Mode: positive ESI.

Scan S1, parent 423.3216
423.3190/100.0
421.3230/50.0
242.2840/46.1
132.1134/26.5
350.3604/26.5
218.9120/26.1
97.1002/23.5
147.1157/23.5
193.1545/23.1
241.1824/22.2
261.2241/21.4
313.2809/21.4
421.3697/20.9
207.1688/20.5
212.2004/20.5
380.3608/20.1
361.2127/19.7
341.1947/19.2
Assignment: Tentative composition C27H44NaO2+. This ion alone may not settle the call. Some main peaks are unassigned, so the spectrum may be mixed. It comes off at 8.5 min.

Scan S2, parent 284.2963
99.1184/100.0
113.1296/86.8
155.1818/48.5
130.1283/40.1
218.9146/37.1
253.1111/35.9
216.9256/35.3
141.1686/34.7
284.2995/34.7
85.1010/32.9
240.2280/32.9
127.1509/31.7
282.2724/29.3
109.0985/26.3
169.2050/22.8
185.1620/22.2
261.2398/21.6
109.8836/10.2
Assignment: Tentative composition C18H38NO+. Some main peaks are unassigned, so the spectrum may be mixed. It comes off at 8.3 min.

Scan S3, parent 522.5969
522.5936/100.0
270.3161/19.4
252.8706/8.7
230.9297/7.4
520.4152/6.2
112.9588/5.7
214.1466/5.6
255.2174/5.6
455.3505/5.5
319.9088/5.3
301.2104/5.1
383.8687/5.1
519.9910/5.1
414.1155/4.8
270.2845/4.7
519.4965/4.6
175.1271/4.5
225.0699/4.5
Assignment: Tentative composition C36H76N+. It comes off at 9.3 min.

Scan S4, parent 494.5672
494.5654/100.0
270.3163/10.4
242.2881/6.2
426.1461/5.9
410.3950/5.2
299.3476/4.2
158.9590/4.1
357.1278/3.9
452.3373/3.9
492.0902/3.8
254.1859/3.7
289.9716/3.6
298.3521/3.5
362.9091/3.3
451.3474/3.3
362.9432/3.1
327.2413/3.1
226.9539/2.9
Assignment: Tentative composition C34H72N+. It comes off at 9.2 min.

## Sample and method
Organism: Homo sapiens
Instrument: maXis
Study design: Molecular traces left on hands and phones were sampled from volunteers, repeated 4 months after a first collection. The study asks how stable personal skin and lifestyle chemistry is on hands and phones over time.
Sample metadata: extract: ethanol-water (1:1); time: 4 months after first collection (Time2); method: maXis Impact, ESI positive; material: phone surface swab
Data set: Trace detection 10 volunteers 4 months later Time2
